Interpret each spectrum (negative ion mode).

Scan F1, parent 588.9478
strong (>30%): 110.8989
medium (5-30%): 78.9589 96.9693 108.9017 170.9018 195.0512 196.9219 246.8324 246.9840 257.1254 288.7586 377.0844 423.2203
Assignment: Likely inorganic or metal-containing ion. Confidence 0.80.

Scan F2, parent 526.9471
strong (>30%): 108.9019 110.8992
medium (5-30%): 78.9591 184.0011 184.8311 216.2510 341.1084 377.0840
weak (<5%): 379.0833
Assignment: Likely inorganic or metal-containing ion. Confidence 0.80.

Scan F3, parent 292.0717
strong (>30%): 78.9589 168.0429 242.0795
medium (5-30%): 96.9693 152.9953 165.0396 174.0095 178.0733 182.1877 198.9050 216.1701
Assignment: [M+Cl]- of C8H20NO6P, probably Glycero-3-phosphocholine, C[N+](C)(C)CCOP(=O)([O-])OCC(O)CO. Likely class: Glycerophospholipids. Confidence 0.85.
Chance of each structure for C8H20NO6P [M+Cl]-: Glycero-3-phosphocholine, C[N+](C)(C)CCOP(=O)([O-])OCC(O)CO (0.85) | none of these (0.15)

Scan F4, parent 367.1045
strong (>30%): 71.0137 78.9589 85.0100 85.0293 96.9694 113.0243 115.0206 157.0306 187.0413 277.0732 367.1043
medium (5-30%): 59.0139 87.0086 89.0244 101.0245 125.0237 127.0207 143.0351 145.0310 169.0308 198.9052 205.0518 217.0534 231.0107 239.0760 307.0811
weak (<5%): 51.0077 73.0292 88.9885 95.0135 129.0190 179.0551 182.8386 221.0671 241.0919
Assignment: Precursor loses C6H10O5 to 205.0518, C6H12O6 to 187.0413. Low-mass fragments fit 143.0351 C6H7O4-, 113.0243 C5H5O3-, 101.0245 C4H5O3-, 89.0244 C3H5O3-, 87.0086 C3H3O3-, 85.0293 C4H5O2-, 71.0137 C3H3O2-, 59.0139 C2H3O2-.

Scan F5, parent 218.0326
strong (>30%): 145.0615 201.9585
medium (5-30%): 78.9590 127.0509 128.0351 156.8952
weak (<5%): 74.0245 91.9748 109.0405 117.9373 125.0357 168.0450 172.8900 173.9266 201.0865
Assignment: Low-mass fragments fit 128.0351 C5H6NO3-, 127.0509 C5H7N2O2-.

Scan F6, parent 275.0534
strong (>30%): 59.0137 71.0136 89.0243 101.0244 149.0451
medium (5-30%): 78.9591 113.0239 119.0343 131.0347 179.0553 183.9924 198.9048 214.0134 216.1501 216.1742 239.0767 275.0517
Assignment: Precursor loses HCl to 239.0767. Tentative composition C8H16ClO8-. Confidence 0.52.
Chance of each structure for C8H16O8 [M+Cl]-: OCC(O)C(O)C1OC(O)(CO)C(O)C1O (0.30) | OCC(O)C1OC(O)C(O)(CO)C(O)C1O (0.04) | glycero-galacto-Octulose, OCC(O)C1OC(O)(CO)C(O)C(O)C1O (0.03) | none of these (0.63)

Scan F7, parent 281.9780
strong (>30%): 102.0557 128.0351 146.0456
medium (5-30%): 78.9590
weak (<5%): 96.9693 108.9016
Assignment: No annotation.

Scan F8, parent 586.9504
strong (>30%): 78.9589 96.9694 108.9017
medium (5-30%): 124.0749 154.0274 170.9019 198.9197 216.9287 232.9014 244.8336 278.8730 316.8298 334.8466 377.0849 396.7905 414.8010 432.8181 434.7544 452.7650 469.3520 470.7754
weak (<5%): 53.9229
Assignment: Likely inorganic or metal-containing ion. Confidence 0.65.

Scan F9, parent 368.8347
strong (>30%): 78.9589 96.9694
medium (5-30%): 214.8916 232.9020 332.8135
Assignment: Likely inorganic or metal-containing ion. Confidence 0.80.

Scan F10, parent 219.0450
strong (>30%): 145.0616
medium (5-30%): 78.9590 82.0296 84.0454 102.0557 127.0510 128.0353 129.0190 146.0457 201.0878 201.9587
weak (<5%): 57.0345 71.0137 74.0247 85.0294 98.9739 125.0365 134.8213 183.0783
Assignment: Low-mass fragments fit 146.0457 C5H8NO4-, 145.0616 C5H9N2O3-, 129.0190 C5H5O4-, 128.0353 C5H6NO3-, 127.0510 C5H7N2O2-, 102.0557 C4H8NO2-, 84.0454 C4H6NO-, 82.0296 C4H4NO-.

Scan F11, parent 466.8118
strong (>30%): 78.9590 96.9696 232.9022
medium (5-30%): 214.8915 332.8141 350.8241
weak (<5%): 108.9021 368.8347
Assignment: Likely inorganic or metal-containing ion. Confidence 0.80.

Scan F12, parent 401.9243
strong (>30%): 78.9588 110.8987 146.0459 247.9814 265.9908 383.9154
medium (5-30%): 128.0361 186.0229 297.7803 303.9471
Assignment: Likely inorganic or metal-containing ion. Confidence 0.65.

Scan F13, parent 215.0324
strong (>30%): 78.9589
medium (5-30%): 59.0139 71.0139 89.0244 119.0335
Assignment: Low-mass fragments fit 89.0244 C3H5O3-, 71.0139 C3H3O2-, 59.0139 C2H3O2-. Formula candidates: C5H12O7P- (score 0.71, explains 88%). Top candidate: [M-H]- of C5H13O7P.

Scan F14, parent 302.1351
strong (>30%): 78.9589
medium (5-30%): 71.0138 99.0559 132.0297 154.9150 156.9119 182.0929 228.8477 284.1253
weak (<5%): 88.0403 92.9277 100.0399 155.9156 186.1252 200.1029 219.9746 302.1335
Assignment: Precursor loses H2O to 284.1253. Low-mass fragments fit 99.0559 C4H7N2O-, 71.0138 C3H3O2-.

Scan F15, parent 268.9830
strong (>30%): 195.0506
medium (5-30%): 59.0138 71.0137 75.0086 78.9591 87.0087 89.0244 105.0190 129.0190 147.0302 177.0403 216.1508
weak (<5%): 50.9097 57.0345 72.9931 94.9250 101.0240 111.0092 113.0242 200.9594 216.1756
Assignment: Low-mass fragments fit 105.0190 C3H5O4-, 89.0244 C3H5O3-, 87.0087 C3H3O3-, 75.0086 C2H3O3-, 59.0138 C2H3O2-.

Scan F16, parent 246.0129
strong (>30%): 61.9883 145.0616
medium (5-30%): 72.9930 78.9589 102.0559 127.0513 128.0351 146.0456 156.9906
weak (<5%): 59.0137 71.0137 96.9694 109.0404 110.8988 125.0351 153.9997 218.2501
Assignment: Low-mass fragments fit 72.9930 C2HO3-.
